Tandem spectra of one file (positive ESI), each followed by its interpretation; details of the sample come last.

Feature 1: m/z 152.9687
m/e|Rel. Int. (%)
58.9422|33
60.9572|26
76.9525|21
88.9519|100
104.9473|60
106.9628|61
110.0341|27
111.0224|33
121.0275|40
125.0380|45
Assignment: Mass differences fit CH2O2 to 106.9628, CH2O2 + H2O to 88.9519. No confident formula. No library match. Eluted at 15.7 min.

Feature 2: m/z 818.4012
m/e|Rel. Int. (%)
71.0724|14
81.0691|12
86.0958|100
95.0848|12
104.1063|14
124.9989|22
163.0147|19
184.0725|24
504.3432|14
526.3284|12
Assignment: Fragments with one fitting formula: 104.1063 C5H14NO+, 95.0848 C7H11+, 86.0958 C5H12N+, 81.0691 C6H9+. No confident formula. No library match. Eluted at 15.7 min.

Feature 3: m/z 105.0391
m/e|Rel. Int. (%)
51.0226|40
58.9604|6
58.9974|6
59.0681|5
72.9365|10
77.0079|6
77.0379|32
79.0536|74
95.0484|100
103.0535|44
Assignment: No confident formula. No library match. Eluted at 15.5 min.

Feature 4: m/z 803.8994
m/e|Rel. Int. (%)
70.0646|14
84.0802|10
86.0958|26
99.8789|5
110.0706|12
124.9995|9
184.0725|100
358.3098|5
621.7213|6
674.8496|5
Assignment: Fragments with one fitting formula: 110.0706 C5H8N3+, 86.0958 C5H12N+, 84.0802 C5H10N+, 70.0646 C4H8N+. No confident formula. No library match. Eluted at 15.7 min.

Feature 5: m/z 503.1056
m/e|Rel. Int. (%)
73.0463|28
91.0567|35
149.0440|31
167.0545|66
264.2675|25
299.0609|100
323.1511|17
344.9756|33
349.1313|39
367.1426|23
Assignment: No confident formula. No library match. Eluted at 15.5 min.

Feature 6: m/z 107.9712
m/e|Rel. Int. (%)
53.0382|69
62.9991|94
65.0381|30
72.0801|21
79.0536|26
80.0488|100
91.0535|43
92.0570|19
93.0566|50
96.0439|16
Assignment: No confident formula. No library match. Eluted at 15.6 min.

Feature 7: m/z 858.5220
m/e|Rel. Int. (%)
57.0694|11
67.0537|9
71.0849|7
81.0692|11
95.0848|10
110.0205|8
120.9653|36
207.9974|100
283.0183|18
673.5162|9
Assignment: Ion C46H78NNaO10P+, likely [M+Na]+ of C46H78NO10P; structure open. Eluted at 15.5 min.
Annotated peaks: 207.9974 C3H8NNaO6P+; 110.0205 C3H5NNaO2+; 95.0848 C7H11+; 81.0692 C6H9+; 71.0849 C5H11+; 67.0537 C5H7+; 57.0694 C4H9+

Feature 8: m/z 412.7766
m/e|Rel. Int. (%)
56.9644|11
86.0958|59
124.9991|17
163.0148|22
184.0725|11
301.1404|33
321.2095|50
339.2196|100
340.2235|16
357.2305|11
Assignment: Fragments with one fitting formula: 86.0958 C5H12N+. No confident formula. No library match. Eluted at 15.4 min.

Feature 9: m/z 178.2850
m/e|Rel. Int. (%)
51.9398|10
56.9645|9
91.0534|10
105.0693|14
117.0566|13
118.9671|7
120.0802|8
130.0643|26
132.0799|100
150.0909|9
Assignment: No confident formula. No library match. Eluted at 15.5 min.

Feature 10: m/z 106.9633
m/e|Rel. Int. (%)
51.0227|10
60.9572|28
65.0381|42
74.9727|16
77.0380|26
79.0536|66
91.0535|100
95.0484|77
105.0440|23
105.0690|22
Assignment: Mass differences fit CH2O2 to 60.9572. No confident formula. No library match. Eluted at 15.3 min.

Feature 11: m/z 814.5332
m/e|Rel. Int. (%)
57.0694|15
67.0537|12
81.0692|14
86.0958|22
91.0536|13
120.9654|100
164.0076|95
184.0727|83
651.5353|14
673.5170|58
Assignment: Tentative composition C45H78NNaO8P+. Eluted at 15.4 min.
Annotated peaks: 164.0076 C2H8NNaO4P+; 91.0536 C7H7+; 86.0958 C5H12N+; 81.0692 C6H9+; 67.0537 C5H7+; 57.0694 C4H9+

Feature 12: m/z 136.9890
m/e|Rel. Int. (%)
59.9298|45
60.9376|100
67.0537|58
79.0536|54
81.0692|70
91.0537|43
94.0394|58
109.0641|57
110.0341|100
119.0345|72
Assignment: No confident formula. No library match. Eluted at 15.5 min.

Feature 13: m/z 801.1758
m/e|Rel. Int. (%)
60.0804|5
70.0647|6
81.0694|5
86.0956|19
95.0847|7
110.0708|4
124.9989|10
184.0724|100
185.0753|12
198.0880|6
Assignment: Fragments with one fitting formula: 95.0847 C7H11+, 86.0956 C5H12N+, 81.0694 C6H9+, 70.0647 C4H8N+. No confident formula. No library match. Eluted at 15.7 min.

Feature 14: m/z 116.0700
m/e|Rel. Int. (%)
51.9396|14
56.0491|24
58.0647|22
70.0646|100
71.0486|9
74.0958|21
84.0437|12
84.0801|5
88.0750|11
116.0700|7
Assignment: Tentatively Proline, O=C(O)C1CCCN1 (C5H9NO2, [M+H]+). Likely class: Carboxylic acids and derivatives. Eluted at 15.5 min.
Annotated peaks: 116.0700 C5H10NO2+ precursor; 88.0750 C4H10NO+ loss of CO; 84.0437 C4H6NO+ loss of CH4O; 71.0486 C4H7O+ loss of CH3NO; 70.0646 C4H8N+ loss of CH2O2; 58.0647 C3H8N+ loss of C2H2O2; 56.0491 C3H6N+ loss of C2H4O2
Candidates for C5H9NO2 [M+H]+, with the chance of each: Proline, O=C(O)C1CCCN1: 68%; not listed: 32%

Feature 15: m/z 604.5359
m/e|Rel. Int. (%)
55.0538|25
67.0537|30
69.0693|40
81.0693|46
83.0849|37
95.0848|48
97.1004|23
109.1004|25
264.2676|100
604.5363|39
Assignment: Fragments with one fitting formula: 109.1004 C8H13+, 97.1004 C7H13+, 95.0848 C7H11+, 83.0849 C6H11+, 81.0693 C6H9+, 69.0693 C5H9+, 67.0537 C5H7+, 55.0538 C4H7+. No confident formula. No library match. Eluted at 15.5 min.

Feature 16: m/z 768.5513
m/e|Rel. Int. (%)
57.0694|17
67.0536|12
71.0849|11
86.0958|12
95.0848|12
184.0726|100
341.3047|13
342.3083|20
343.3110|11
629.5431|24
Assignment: Ion C43H79NO8P+, likely [M+H]+ of C43H78NO8P; structure open. Likely class: Glycerophospholipids. Eluted at 15.7 min.
Annotated peaks: 341.3047 C24H39N+•; 184.0726 C5H15NO4P+; 95.0848 C7H11+; 86.0958 C5H12N+; 71.0849 C5H11+; 67.0536 C5H7+; 57.0694 C4H9+

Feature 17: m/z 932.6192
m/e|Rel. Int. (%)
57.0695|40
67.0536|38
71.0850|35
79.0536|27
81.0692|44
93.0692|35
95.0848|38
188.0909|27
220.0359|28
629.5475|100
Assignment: Tentative composition C49H91NO13P+. Eluted at 15.6 min.
Annotated peaks: 629.5475 C41H73O4+; 220.0359 C7H11NO5P+; 188.0909 C8H14NO4+; 95.0848 C7H11+; 93.0692 C7H9+; 81.0692 C6H9+; 79.0536 C6H7+; 71.0850 C5H11+; 67.0536 C5H7+; 57.0695 C4H9+

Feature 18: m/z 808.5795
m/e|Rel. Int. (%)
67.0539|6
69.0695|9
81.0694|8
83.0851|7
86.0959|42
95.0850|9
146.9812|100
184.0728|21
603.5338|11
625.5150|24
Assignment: Tentative composition C44H84NNaO8P+. Eluted at 15.5 min.
Annotated peaks: 625.5150 C41H69O4+; 603.5338 C42H69NO+•; 146.9812 C2H5NaO4P+; 95.0850 C7H11+; 86.0959 C5H12N+; 83.0851 C6H11+; 81.0694 C6H9+; 69.0695 C5H9+; 67.0539 C5H7+

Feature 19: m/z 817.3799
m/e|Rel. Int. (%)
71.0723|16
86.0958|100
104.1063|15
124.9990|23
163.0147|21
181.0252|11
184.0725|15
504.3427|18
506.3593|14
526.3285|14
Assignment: Fragments with one fitting formula: 104.1063 C5H14NO+, 86.0958 C5H12N+. No confident formula. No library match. Eluted at 15.7 min.

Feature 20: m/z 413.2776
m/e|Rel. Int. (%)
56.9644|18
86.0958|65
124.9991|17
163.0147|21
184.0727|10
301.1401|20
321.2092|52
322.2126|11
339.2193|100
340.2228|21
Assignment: Fragments with one fitting formula: 86.0958 C5H12N+. No confident formula. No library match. Eluted at 15.5 min.

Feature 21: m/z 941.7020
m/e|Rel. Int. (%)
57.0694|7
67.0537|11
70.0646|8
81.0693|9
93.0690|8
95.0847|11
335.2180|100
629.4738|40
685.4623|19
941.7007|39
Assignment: Tentative composition C55H98NaO10+. Eluted at 15.5 min.
Annotated peaks: 941.7007 C55H98NaO10+ precursor; 685.4623 C39H66NaO8+; 629.4738 C39H65O6+; 335.2180 C18H32NaO4+; 95.0847 C7H11+; 93.0690 C7H9+; 81.0693 C6H9+; 67.0537 C5H7+; 57.0694 C4H9+

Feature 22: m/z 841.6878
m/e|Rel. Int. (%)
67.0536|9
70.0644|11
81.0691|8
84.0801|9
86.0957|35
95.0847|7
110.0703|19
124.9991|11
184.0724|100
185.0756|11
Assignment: Fragments with one fitting formula: 110.0703 C5H8N3+, 95.0847 C7H11+, 86.0957 C5H12N+, 84.0801 C5H10N+, 81.0691 C6H9+, 70.0644 C4H8N+, 67.0536 C5H7+. Commonly read as 110.0703 (histidine immonium), though other structures fit. No confident formula. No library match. Eluted at 15.4 min.

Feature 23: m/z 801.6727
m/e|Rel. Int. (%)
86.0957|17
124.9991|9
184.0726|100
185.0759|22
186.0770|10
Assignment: A weak lead: SM 41:2;O2, C46H91N2O6P, [M+H]+. What was isolated is the M+2 isotope of that ion. Eluted at 15.5 min.

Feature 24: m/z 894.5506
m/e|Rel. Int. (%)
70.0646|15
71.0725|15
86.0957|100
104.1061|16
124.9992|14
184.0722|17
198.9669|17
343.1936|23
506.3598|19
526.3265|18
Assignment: Fragments with one fitting formula: 104.1061 C5H14NO+, 86.0957 C5H12N+, 70.0646 C4H8N+. Commonly read as 104.1061 (choline), 70.0646 (proline immonium), though other structures fit. No confident formula. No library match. Eluted at 15.7 min.

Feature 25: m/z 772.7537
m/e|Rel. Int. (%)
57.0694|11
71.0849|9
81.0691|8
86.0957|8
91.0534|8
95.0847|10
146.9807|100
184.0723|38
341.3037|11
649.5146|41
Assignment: Fragments with one fitting formula: 95.0847 C7H11+, 91.0534 C7H7+, 86.0957 C5H12N+, 81.0691 C6H9+, 71.0849 C5H11+, 57.0694 C4H9+. No confident formula. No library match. Eluted at 15.7 min.

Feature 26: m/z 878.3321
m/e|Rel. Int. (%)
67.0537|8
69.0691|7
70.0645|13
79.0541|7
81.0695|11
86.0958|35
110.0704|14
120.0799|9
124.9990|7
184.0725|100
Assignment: Fragments with one fitting formula: 120.0799 C8H10N+, 110.0704 C5H8N3+, 86.0958 C5H12N+, 81.0695 C6H9+, 79.0541 C6H7+, 70.0645 C4H8N+, 69.0691 C5H9+, 67.0537 C5H7+. No confident formula. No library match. Eluted at 15.7 min.

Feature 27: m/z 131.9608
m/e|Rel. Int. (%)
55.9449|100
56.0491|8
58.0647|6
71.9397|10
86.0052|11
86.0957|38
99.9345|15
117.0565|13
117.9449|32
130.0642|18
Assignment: Reads as inorganic or metal-containing ion. A better scan would help confirm this. Eluted at 15.3 min.

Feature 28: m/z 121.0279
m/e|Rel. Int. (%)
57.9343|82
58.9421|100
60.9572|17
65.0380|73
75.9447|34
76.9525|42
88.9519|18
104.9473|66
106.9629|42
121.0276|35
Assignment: Tentative composition C7H5O2+. Some main peaks are unassigned, so the spectrum may be mixed. Eluted at 15.5 min.

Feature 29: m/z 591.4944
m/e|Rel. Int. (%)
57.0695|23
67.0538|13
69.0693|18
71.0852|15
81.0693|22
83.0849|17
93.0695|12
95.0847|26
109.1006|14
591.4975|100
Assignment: Fragments with one fitting formula: 109.1006 C8H13+, 95.0847 C7H11+, 93.0695 C7H9+, 83.0849 C6H11+, 81.0693 C6H9+, 71.0852 C5H11+, 69.0693 C5H9+, 67.0538 C5H7+, 57.0695 C4H9+. Tentative formulas, best first: C37H67O5+ (74% of fragment height). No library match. Eluted at 15.5 min.

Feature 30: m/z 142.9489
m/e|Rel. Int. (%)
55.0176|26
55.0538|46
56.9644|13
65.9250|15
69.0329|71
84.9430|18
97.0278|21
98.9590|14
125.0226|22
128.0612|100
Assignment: Mass differences fit CO2 to 98.9590. No confident formula. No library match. Eluted at 15.6 min.

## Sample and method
Acquired on: Orbitrap Fusion Lumos
Method: C18 HSS T3, positive mode
Run type: blank
Project: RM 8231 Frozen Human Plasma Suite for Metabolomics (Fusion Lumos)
